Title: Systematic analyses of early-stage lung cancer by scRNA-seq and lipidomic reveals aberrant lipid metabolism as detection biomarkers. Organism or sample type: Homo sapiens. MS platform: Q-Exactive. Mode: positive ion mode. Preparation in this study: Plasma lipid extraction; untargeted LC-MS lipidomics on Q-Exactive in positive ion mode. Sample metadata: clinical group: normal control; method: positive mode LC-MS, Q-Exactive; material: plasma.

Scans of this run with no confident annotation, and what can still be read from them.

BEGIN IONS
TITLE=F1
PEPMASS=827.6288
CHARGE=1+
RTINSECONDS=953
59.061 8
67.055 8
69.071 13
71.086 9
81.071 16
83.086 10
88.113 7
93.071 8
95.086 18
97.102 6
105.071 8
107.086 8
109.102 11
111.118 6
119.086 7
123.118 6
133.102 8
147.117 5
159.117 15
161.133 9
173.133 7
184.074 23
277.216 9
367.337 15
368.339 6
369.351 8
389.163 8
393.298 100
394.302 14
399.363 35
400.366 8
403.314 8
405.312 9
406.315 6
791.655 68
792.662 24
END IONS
Ion formula probably C46H88N2O8P+. This ion alone may not settle the call.

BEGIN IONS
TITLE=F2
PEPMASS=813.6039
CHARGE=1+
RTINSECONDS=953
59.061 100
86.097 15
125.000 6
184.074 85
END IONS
Fragments with one fitting formula: 86.097 C5H12N+, 59.061 C2H7N2+. Formula: undetermined. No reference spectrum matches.

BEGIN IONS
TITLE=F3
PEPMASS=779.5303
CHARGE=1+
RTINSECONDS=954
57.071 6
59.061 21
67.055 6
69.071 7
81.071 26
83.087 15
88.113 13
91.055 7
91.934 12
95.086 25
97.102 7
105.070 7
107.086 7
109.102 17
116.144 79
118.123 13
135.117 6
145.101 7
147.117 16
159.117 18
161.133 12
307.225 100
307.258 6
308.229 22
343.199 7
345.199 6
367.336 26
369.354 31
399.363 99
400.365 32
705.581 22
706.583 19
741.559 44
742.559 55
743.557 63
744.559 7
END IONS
Neutral losses: HCl to 743.557. Fragments with one fitting formula: 118.123 C6H16NO+, 116.144 C7H18N+, 107.086 C8H11+, 97.102 C7H13+, 95.086 C7H11+, 91.055 C7H7+, 88.113 C5H14N+, 83.087 C6H11+, 81.071 C6H9+, 69.071 C5H9+, 67.055 C5H7+, 59.061 C2H7N2+, 57.071 C4H9+. Formula: undetermined. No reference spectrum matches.

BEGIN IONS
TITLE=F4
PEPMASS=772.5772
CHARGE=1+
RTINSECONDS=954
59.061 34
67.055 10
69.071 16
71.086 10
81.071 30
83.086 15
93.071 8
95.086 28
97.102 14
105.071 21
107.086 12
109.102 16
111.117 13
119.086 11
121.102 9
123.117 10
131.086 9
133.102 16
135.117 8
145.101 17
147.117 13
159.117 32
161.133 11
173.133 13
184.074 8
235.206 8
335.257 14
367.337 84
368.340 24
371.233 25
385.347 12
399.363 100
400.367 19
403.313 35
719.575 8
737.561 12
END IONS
Fragments with one fitting formula: 111.117 C8H15+, 109.102 C8H13+, 105.071 C8H9+, 97.102 C7H13+, 95.086 C7H11+, 93.071 C7H9+, 83.086 C6H11+, 81.071 C6H9+, 71.086 C5H11+, 69.071 C5H9+, 67.055 C5H7+, 59.061 C2H7N2+. Formula: undetermined. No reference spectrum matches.

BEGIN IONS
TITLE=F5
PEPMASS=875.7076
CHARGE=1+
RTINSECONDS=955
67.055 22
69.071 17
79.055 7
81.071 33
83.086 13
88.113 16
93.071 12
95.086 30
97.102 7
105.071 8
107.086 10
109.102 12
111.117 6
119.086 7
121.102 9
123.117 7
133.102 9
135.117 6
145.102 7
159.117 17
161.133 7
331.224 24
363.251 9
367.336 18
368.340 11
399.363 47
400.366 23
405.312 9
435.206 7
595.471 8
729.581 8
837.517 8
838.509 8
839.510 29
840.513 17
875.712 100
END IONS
Ion formula probably C55H96NaO6+.
Peaks: 875.712 C55H96NaO6+ precursor | 729.581 C47H78NaO4+ | 405.312 C27H42NaO+ | 363.251 C20H36NaO4+ | 331.224 C19H32NaO3+ | 161.133 C12H17+ | 159.117 C12H15+ | 145.102 C11H13+ | 135.117 C10H15+ | 133.102 C10H13+ | 123.117 C9H15+ | 121.102 C9H13+ | 119.086 C9H11+ | 111.117 C8H15+ | 109.102 C8H13+ | 107.086 C8H11+ | 105.071 C8H9+ | 97.102 C7H13+ | 95.086 C7H11+ | 93.071 C7H9+ | 83.086 C6H11+ | 81.071 C6H9+ | 79.055 C6H7+ | 69.071 C5H9+ | 67.055 C5H7+

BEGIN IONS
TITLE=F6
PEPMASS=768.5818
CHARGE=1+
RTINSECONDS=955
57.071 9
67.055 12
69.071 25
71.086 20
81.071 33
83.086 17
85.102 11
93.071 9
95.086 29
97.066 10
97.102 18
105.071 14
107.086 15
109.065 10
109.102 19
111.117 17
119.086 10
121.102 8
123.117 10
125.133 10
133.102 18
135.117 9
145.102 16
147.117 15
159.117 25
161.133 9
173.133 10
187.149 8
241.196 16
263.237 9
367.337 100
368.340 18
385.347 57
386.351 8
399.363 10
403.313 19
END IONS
Ion formula probably C40H82NO12+. The call may need more than this one scan.
Chance of each structure for C40H78O12 [M+NH4]+: CCCCCCCCCCCC(=O)OCCOCCOCCOCCOCCOCCOCCOCCOCCOC(=O)CCCCCCCCC (0.23) | something else (0.77)
Peaks: 399.363 C28H47O+ | 385.347 C27H45O+ | 367.337 C27H43+ | 263.237 C18H31O+ | 241.196 C18H25+ | 187.149 C14H19+ | 173.133 C13H17+ | 161.133 C12H17+ | 159.117 C12H15+ | 147.117 C11H15+ | 145.102 C11H13+ | 135.117 C10H15+ | 133.102 C10H13+ | 125.133 C9H17+ | 123.117 C9H15+ | 121.102 C9H13+ | 119.086 C9H11+ | 111.117 C8H15+ | 109.102 C8H13+ | 109.065 C7H9O+ | 107.086 C8H11+ | 105.071 C8H9+ | 97.102 C7H13+ | 97.066 C6H9O+ | 95.086 C7H11+ | 93.071 C7H9+ | 85.102 C6H13+ | 83.086 C6H11+ | 81.071 C6H9+ | 71.086 C5H11+ | 69.071 C5H9+ | 67.055 C5H7+ | 57.071 C4H9+

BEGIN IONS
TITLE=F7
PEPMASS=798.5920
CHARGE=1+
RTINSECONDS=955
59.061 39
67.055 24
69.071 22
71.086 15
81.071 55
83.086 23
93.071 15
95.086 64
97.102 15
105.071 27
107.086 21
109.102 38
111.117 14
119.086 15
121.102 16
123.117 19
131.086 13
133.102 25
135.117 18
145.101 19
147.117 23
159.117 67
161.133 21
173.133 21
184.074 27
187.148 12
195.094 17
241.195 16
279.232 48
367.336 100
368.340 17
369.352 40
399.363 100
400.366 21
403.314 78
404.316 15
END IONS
Fragments with one fitting formula: 119.086 C9H11+, 111.117 C8H15+, 107.086 C8H11+, 105.071 C8H9+, 97.102 C7H13+, 95.086 C7H11+, 93.071 C7H9+, 83.086 C6H11+, 81.071 C6H9+, 71.086 C5H11+, 69.071 C5H9+, 67.055 C5H7+, 59.061 C2H7N2+. Formula: undetermined. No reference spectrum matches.

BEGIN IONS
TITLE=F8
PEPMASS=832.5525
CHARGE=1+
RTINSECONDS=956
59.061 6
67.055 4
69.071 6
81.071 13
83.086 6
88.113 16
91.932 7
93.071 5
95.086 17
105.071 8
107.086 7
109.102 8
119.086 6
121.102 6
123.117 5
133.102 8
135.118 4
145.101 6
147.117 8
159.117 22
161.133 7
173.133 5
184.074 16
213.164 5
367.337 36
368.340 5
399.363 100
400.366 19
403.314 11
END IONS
Fragments with one fitting formula: 109.102 C8H13+, 107.086 C8H11+, 105.071 C8H9+, 95.086 C7H11+, 93.071 C7H9+, 88.113 C5H14N+, 83.086 C6H11+, 81.071 C6H9+, 69.071 C5H9+, 59.061 C2H7N2+. Formula: undetermined. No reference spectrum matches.

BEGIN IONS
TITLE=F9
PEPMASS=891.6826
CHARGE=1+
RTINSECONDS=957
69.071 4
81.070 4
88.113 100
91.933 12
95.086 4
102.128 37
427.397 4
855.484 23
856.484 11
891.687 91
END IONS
Ion formula probably C53H97KNaO6+. This ion alone may not settle the call. Some main peaks are unassigned, so the spectrum may be mixed.

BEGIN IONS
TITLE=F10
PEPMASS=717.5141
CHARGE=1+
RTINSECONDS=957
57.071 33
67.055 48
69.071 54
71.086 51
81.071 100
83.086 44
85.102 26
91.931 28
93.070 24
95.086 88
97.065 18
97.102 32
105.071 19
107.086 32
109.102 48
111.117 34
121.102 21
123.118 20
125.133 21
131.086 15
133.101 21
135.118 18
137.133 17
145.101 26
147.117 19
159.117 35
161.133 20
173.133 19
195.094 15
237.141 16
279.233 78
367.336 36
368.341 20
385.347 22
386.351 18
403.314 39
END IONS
Fragments with one fitting formula: 135.118 C10H15+, 125.133 C9H17+, 123.118 C9H15+, 111.117 C8H15+, 107.086 C8H11+, 105.071 C8H9+, 97.102 C7H13+, 95.086 C7H11+, 93.070 C7H9+, 85.102 C6H13+, 83.086 C6H11+, 81.071 C6H9+, 71.086 C5H11+, 69.071 C5H9+, 67.055 C5H7+, 57.071 C4H9+. Formula: undetermined. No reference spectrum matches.

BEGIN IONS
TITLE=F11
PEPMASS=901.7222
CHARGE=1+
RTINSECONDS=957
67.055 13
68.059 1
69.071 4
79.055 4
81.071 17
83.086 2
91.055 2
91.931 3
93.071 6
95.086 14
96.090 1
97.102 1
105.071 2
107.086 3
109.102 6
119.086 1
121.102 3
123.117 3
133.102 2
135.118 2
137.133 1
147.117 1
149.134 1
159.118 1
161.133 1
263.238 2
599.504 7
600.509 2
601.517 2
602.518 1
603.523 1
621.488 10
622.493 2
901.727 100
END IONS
Ion formula probably C57H98NaO6+.
Peaks: 901.727 C57H98NaO6+ precursor | 603.523 C42H67O2+ | 161.133 C12H17+ | 159.118 C12H15+ | 149.134 C11H17+ | 147.117 C11H15+ | 137.133 C10H17+ | 135.118 C10H15+ | 133.102 C10H13+ | 123.117 C9H15+ | 121.102 C9H13+ | 119.086 C9H11+ | 109.102 C8H13+ | 107.086 C8H11+ | 105.071 C8H9+ | 97.102 C7H13+ | 95.086 C7H11+ | 93.071 C7H9+ | 91.055 C7H7+ | 83.086 C6H11+ | 81.071 C6H9+ | 79.055 C6H7+ | 69.071 C5H9+ | 67.055 C5H7+

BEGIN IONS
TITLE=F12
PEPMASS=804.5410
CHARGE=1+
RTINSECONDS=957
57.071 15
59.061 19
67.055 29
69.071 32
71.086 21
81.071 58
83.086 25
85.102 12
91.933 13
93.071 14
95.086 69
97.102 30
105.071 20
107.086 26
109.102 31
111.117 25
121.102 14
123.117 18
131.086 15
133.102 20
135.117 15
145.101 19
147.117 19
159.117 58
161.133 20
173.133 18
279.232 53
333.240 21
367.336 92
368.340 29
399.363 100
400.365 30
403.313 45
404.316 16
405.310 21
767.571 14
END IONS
Fragments with one fitting formula: 111.117 C8H15+, 107.086 C8H11+, 105.071 C8H9+, 97.102 C7H13+, 95.086 C7H11+, 93.071 C7H9+, 85.102 C6H13+, 83.086 C6H11+, 81.071 C6H9+, 71.086 C5H11+, 69.071 C5H9+, 67.055 C5H7+, 59.061 C2H7N2+, 57.071 C4H9+. Formula: undetermined. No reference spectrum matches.

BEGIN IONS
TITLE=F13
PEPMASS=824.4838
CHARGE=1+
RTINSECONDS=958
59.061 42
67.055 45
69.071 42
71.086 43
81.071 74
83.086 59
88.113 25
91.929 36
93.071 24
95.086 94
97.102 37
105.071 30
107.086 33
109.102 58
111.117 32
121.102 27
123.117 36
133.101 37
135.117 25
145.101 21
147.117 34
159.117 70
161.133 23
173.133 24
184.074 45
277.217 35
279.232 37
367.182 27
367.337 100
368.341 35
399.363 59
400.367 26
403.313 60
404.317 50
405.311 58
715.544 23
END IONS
Fragments with one fitting formula: 111.117 C8H15+, 107.086 C8H11+, 105.071 C8H9+, 97.102 C7H13+, 95.086 C7H11+, 93.071 C7H9+, 88.113 C5H14N+, 83.086 C6H11+, 81.071 C6H9+, 71.086 C5H11+, 69.071 C5H9+, 67.055 C5H7+, 59.061 C2H7N2+. Formula: undetermined. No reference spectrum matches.

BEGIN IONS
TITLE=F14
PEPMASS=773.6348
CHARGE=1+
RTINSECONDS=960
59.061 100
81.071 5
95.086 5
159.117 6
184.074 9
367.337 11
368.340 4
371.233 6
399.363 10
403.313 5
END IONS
Fragments with one fitting formula: 95.086 C7H11+, 81.071 C6H9+, 59.061 C2H7N2+. Formula: undetermined. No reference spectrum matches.

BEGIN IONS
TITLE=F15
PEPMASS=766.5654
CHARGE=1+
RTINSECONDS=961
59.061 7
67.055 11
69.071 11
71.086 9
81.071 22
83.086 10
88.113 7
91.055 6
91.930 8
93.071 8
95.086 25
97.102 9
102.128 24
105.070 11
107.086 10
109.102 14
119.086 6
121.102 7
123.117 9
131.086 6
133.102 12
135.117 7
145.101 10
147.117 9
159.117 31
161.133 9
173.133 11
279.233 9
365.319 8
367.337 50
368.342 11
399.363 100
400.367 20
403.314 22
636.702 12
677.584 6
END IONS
Fragments with one fitting formula: 107.086 C8H11+, 102.128 C6H16N+, 97.102 C7H13+, 95.086 C7H11+, 93.071 C7H9+, 91.055 C7H7+, 88.113 C5H14N+, 83.086 C6H11+, 81.071 C6H9+, 71.086 C5H11+, 69.071 C5H9+, 67.055 C5H7+, 59.061 C2H7N2+. Formula: undetermined. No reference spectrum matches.

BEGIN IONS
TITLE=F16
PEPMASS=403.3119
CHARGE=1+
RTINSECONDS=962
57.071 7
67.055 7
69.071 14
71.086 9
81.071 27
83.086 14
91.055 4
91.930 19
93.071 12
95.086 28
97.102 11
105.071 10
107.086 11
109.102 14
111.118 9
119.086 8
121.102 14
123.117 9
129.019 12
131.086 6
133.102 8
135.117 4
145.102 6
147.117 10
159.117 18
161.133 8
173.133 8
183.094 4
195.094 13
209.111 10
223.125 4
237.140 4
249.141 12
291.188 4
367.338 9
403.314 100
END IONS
Neutral losses: HCl to 367.338. Fragments with one fitting formula: 145.102 C11H13+, 119.086 C9H11+, 111.118 C8H15+, 109.102 C8H13+, 107.086 C8H11+, 105.071 C8H9+, 97.102 C7H13+, 95.086 C7H11+, 93.071 C7H9+, 91.055 C7H7+, 83.086 C6H11+, 81.071 C6H9+, 71.086 C5H11+, 69.071 C5H9+, 67.055 C5H7+, 57.071 C4H9+. Formula: undetermined. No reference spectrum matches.
